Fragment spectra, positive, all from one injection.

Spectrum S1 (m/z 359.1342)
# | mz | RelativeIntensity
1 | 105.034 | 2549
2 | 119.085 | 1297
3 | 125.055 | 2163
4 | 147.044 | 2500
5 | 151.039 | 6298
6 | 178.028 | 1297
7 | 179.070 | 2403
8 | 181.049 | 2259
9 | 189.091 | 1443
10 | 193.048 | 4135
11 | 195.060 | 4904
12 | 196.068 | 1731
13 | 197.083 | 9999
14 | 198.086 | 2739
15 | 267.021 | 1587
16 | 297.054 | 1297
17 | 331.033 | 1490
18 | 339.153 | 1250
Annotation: Best ion formula, uncertain: C16H23O9+. Some main peaks are unassigned, so the spectrum may be mixed. Observed at 95 s.

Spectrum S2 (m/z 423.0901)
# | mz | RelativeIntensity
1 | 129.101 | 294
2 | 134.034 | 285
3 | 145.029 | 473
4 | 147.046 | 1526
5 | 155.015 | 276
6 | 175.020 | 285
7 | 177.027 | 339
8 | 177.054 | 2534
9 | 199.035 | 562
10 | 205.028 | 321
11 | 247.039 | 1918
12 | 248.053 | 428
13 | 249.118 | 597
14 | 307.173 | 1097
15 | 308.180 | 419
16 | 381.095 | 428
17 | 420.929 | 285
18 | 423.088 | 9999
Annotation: Formula candidates: C13H20N4O10P+ (score 0.09, explains 81%). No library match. Observed at 105 s.

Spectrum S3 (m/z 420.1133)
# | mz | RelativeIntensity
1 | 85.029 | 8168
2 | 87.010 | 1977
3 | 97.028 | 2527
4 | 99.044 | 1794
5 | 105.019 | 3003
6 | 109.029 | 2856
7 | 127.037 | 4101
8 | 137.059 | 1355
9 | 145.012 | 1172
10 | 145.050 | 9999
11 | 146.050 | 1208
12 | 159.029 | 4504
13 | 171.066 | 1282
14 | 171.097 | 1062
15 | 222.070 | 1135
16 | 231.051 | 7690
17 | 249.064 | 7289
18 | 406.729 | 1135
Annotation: Best ion formula, uncertain: C16H22NO12+. Observed at 96 s.
Assigned peaks: 85.029 C4H5O2+; 97.028 C5H5O2+; 99.044 C5H7O2+; 105.019 C3H5O4+; 109.029 C6H5O2+; 137.059 C8H9O2+; 145.012 C5H5O5+; 145.050 C6H9O4+; 159.029 C6H7O5+; 171.066 C8H11O4+; 231.051 C9H11O7+ loss of C7H11NO5

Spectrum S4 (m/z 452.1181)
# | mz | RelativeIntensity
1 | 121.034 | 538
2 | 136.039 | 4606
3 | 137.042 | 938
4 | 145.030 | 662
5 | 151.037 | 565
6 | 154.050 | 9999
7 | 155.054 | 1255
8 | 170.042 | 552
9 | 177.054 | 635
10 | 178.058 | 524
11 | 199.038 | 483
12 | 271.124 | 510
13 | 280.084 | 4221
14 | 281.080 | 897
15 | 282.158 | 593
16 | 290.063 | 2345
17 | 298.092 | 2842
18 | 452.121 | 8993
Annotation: Best ion formula, uncertain: C20H22NO11+. Observed at 86 s.
Possible structures for C20H21NO11 [M+H]+ (probability): Yokonoside, O=C(O)c1cc(O)ccc1NC(=O)c1cc(O)ccc1OC1OC(CO)C(O)C(O)C1O (37%); O=C(Nc1cc(O)ccc1C(=O)O)c1ccc(OC2OC(CO)C(O)C(O)C2O)cc1O (in silico) (3%); none of these (60%)
Assigned peaks: 136.039 C7H6NO2+; 154.050 C7H8NO3+; 177.054 C10H9O3+; 199.038 C12H7O3+; 280.084 C13H14NO6+ loss of C7H8O5; 281.080 C17H13O4+ loss of C3H9NO7; 298.092 C13H16NO7+ loss of C7H6O4; 452.121 C20H22NO11+ precursor

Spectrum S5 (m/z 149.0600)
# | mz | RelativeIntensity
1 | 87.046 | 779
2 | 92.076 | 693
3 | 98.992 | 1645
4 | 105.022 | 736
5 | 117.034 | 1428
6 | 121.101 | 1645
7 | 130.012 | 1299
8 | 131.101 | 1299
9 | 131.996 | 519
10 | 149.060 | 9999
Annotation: Best ion formula, uncertain: C9H9O2+. This scan alone may not settle the call. Observed at 98 s.

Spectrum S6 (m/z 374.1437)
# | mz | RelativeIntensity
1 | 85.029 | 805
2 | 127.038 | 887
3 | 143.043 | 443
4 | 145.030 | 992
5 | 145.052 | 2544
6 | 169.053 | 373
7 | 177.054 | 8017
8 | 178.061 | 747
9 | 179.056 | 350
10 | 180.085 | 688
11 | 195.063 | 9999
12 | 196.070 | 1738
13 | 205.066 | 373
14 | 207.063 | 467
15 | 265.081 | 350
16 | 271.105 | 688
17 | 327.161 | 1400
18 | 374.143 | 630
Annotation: The ion is C16H24NO9+. Observed at 101 s.

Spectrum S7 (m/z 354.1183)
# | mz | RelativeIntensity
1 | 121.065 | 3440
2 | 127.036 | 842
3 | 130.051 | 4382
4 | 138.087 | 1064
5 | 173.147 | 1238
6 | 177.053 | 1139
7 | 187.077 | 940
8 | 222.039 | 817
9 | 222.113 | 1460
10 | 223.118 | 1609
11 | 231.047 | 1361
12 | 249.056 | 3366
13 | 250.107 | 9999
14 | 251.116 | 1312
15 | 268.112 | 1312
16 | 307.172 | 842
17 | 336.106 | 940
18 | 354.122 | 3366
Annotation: Ion C16H20NO8+, likely [M+H]+ of C16H19NO8; structure open. This scan alone may not settle the call. Observed at 106 s.
Assigned peaks: 121.065 C8H9O+; 130.051 C5H8NO3+; 187.077 C12H11O2+ loss of C4H9NO6; 222.039 C10H8NO5+ loss of C6H12O3; 222.113 C12H16NO3+ loss of C4H4O5; 250.107 C13H16NO4+ loss of C3H4O4; 336.106 C16H18NO7+ loss of H2O; 354.122 C16H20NO8+ precursor

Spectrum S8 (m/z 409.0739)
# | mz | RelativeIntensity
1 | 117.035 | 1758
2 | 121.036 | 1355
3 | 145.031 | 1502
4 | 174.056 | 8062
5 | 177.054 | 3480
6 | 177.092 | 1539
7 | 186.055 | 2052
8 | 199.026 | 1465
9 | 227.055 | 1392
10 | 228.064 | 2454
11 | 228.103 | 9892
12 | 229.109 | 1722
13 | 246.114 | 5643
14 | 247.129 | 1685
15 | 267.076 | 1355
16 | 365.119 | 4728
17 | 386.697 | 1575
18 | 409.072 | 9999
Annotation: Best ion formula, uncertain: C16H18NaO11+. This scan alone may not settle the call. Observed at 105 s.

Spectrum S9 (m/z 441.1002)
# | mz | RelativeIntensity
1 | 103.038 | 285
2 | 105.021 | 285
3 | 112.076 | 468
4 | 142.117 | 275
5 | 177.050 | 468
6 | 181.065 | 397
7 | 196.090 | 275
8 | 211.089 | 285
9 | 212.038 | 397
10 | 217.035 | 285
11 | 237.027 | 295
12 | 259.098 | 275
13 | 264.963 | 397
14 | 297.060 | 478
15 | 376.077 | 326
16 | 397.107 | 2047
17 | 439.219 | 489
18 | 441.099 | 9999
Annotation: Best ion formula, uncertain: C17H22NaO12+. This scan alone may not settle the call. Observed at 86 s.

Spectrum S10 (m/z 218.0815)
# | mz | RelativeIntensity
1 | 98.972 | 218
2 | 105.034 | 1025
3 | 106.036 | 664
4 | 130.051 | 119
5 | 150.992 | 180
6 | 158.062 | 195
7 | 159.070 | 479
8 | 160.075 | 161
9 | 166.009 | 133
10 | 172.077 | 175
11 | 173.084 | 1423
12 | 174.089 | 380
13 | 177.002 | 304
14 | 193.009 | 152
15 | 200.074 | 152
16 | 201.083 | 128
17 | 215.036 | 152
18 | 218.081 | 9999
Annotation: The ion is C12H12NO3+. This scan alone may not settle the call. Observed at 92 s.

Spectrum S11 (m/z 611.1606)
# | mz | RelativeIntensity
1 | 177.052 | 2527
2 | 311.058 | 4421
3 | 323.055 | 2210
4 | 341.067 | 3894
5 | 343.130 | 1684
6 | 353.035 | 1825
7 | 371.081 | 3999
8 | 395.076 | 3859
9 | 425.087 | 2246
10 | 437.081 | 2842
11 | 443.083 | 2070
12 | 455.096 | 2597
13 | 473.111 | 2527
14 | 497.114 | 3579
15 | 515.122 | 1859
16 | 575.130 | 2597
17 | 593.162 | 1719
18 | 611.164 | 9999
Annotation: The ion is C27H31O16+. Observed at 103 s.

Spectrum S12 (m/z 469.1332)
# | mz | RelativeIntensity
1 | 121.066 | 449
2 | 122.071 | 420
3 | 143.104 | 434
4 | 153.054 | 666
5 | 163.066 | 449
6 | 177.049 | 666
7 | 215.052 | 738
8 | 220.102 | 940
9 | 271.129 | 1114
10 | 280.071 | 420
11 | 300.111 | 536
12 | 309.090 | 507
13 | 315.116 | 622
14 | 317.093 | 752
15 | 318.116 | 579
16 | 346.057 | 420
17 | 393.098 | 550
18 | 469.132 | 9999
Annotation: Best ion formula, uncertain: C19H26NaO12+. This scan alone may not settle the call. Observed at 110 s.

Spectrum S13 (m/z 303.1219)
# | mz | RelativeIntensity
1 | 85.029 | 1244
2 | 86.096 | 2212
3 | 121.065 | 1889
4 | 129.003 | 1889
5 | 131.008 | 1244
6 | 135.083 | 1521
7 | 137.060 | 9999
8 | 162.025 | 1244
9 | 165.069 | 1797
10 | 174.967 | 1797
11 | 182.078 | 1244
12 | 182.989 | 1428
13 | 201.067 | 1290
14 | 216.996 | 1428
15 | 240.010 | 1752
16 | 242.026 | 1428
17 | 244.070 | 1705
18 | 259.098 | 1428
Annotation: Small ions: 86.096 C5H12N+, 85.029 C4H5O2+. Commonly read as 86.096 (leucine or isoleucine immonium), though other structures fit. No formula scored well. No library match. Observed at 82 s.

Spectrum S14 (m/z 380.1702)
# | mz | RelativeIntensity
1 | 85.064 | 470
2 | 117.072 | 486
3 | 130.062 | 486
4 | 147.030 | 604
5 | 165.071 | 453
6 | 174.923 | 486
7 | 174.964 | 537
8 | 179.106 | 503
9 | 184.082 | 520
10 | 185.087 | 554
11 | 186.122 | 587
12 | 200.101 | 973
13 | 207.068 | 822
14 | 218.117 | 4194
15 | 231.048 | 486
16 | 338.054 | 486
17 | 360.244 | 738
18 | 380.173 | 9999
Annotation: Ion C19H26NO7+, likely [M+H]+ of C19H25NO7; structure open. This scan alone may not settle the call. Observed at 97 s.
Possible structures for C19H25NO7 [M+H]+ (probability): Bruceolline M, CC(C)(O)C(=O)Cc1cn(C2OC(CO)C(O)C(O)C2O)c2ccccc12 (23%); none of these (77%)
Assigned peaks: 85.064 C5H9O+; 147.030 C5H7O5+; 165.071 C13H9+; 179.106 C11H15O2+; 184.082 C5H14NO6+ loss of C14H12O; 218.117 C13H16NO2+ loss of C6H10O5; 380.173 C19H26NO7+ precursor

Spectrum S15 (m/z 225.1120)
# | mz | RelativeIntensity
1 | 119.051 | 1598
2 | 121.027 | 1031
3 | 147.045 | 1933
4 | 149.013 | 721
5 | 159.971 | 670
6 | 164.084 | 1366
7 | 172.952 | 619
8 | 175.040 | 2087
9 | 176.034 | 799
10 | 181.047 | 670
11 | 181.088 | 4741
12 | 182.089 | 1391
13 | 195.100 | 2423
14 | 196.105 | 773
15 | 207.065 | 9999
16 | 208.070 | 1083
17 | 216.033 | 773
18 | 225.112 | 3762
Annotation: Best ion formula, uncertain: C12H17O4+. This scan alone may not settle the call. Observed at 98 s.

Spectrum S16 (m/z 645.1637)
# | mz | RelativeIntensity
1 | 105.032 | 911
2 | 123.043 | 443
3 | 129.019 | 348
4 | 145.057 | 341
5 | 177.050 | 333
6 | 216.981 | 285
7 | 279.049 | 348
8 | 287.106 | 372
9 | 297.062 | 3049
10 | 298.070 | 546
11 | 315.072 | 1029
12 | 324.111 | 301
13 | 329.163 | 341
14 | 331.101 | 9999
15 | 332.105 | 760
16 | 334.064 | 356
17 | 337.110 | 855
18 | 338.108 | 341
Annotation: Best ion formula, uncertain: C25H34NaO18+. This scan alone may not settle the call. Observed at 84 s.
Assigned peaks: 297.062 C13H13O8+; 315.072 C13H15O9+

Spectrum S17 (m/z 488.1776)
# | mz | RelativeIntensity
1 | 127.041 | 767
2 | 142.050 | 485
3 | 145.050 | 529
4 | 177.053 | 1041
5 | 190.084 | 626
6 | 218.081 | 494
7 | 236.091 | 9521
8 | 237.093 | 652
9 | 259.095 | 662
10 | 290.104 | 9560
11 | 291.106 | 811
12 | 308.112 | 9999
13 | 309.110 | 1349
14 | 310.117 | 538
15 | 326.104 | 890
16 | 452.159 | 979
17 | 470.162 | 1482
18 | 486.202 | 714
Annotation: Ion C21H30NO12+, likely [M+H]+ of C21H29NO12; structure open. Observed at 84 s.
Assigned peaks: 127.041 C6H7O3+; 142.050 C6H8NO3+; 145.050 C6H9O4+; 218.081 C12H12NO3+; 236.091 C12H14NO4+; 259.095 C15H15O4+; 290.104 C15H16NO5+ loss of C6H14O7; 308.112 C15H18NO6+ loss of C6H12O6; 309.110 C19H17O4+ loss of C2H13NO8; 326.104 C18H16NO5+ loss of C3H14O7; 452.159 C21H26NO10+ loss of 2 H2O; 470.162 C21H28NO11+ loss of H2O

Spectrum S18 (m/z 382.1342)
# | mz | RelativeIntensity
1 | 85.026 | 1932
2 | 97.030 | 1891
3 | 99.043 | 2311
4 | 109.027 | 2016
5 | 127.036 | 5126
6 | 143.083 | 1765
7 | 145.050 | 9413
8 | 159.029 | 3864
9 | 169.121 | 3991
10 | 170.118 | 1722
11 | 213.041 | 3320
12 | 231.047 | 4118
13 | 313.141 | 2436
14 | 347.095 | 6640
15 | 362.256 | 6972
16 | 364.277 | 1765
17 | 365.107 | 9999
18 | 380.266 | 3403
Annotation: Best ion formula, uncertain: C14H24NO11+. Observed at 81 s.

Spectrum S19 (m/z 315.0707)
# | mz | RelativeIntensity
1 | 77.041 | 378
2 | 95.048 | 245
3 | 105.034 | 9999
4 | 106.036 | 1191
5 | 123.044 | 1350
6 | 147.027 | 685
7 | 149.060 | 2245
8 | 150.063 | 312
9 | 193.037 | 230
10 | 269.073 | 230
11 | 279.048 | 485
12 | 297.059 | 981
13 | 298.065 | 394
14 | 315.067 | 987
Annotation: Best ion formula, uncertain: C13H15O9+. This scan alone may not settle the call. Observed at 81 s.
Assigned peaks: 105.034 C7H5O+; 123.044 C7H7O2+ loss of C6H8O7; 149.060 C9H9O2+ loss of C4H6O7; 297.059 C13H13O8+ loss of H2O

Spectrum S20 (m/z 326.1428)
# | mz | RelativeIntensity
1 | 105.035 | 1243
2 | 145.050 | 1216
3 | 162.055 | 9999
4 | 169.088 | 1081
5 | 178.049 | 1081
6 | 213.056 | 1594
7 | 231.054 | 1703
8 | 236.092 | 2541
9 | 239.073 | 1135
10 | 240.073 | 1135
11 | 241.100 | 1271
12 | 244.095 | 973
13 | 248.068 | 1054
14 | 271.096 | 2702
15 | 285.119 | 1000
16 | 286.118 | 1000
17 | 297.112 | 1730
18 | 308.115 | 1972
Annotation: Best ion formula, uncertain: C12H24NO9+. This scan alone may not settle the call. Observed at 85 s.
Assigned peaks: 105.035 C7H5O+; 145.050 C6H9O4+ loss of C6H15NO5; 162.055 C9H8NO2+ loss of C3H16O7; 178.049 C9H8NO3+ loss of C3H16O6; 236.092 C12H14NO4+ loss of H10O5; 240.073 C7H14NO8+ loss of C5H10O; 285.119 C10H21O9+ loss of C2H3N

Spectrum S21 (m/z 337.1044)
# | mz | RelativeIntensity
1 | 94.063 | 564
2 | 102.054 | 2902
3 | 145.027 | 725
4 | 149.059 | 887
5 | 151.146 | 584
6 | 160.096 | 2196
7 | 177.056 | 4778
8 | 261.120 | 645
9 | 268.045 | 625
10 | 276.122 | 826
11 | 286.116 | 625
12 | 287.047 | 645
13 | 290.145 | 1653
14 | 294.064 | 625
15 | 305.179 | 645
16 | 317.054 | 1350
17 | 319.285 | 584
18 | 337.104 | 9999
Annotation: Best ion formula, uncertain: C18H18NaO5+. This scan alone may not settle the call. Observed at 109 s.

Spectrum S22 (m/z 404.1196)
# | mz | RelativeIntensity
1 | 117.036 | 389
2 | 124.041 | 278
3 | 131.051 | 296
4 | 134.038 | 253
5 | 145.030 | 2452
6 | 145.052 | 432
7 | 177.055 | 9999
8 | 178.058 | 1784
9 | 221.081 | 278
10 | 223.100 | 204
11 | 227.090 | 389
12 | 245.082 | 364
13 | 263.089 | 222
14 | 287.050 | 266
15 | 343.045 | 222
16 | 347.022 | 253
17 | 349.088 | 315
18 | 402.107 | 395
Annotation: Likely O-Feruloylgalactaric acid, COc1cc(C=CC(=O)OC(C(=O)O)C(O)C(O)C(O)C(=O)O)ccc1O (C16H18O11, [M+NH4]+). Observed at 89 s.
Possible structures for C16H18O11 [M+NH4]+ (probability): O-Feruloylgalactaric acid, COc1cc(C=CC(=O)OC(C(=O)O)C(O)C(O)C(O)C(=O)O)ccc1O (78%); none of these (22%)
Assigned peaks: 145.030 C9H5O2+; 177.055 C10H9O3+ feruloyl acylium

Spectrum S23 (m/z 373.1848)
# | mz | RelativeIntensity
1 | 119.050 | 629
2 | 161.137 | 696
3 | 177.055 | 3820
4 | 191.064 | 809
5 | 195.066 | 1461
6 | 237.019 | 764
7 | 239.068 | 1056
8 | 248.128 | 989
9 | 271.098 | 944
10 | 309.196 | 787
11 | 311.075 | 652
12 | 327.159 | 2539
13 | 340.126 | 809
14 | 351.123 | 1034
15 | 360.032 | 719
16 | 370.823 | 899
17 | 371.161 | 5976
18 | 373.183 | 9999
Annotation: Best ion formula, uncertain: C16H30NaO8+. Another ion of the same compound would help confirm this. Observed at 103 s.

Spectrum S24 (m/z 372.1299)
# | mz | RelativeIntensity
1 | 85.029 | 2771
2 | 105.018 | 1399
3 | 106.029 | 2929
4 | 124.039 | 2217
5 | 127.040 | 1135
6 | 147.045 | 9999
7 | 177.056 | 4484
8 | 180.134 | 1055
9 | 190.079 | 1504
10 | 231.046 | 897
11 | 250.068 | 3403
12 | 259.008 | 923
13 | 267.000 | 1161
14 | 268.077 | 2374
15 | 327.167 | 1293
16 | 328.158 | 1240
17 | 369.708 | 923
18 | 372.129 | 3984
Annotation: Ion C16H22NO9+, likely [M+H]+ of C16H21NO9; structure open. This scan alone may not settle the call. Observed at 99 s.
Possible structures for C16H21NO9 [M+H]+ (probability): CC(C)(OC1OC(COC(=O)c2cccnc2)C(O)C(O)C1O)C(=O)O (in silico) (12%); none of these (88%)
Assigned peaks: 85.029 C4H5O2+; 105.018 C3H5O4+; 106.029 C6H4NO+; 124.039 C6H6NO2+; 127.040 C6H7O3+; 147.045 C9H7O2+; 177.056 C10H9O3+ loss of C6H13NO6; 259.008 C9H7O9+ loss of C7H15N; 372.129 C16H22NO9+ precursor

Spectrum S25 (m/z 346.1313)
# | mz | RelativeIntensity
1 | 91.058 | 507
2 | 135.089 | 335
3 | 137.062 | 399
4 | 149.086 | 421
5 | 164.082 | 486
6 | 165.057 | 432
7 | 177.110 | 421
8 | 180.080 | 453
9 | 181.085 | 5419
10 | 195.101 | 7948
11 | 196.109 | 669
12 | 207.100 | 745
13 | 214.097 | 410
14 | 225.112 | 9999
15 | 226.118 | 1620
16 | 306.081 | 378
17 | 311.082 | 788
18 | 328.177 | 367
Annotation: Best ion formula, uncertain: C15H24NO6S+. Observed at 98 s.
Assigned peaks: 91.058 C4H11S+; 165.057 C6H13O3S+ loss of C9H11NO3; 180.080 C13H10N+ loss of C2H14O6S; 181.085 C10H13O3+ loss of C5H11NO3S; 195.101 C11H15O3+ loss of C4H9NO3S; 225.112 C12H17O4+ loss of C3H7NO2S

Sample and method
Organism or sample type: Citrus sinensis
MS platform: maXis 4G
Study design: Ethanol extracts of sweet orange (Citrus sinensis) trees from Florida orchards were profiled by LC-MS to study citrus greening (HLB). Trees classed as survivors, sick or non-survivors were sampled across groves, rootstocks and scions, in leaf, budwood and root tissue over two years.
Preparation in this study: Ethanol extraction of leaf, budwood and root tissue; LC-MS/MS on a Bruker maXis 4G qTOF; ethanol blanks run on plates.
Health: Sick
Disease rating: 4
Setting: orchard grove
Genotype: rootstock Swingle
Material: Budwood
Strain: Valencia scion
Extract: ethanol
Dataset: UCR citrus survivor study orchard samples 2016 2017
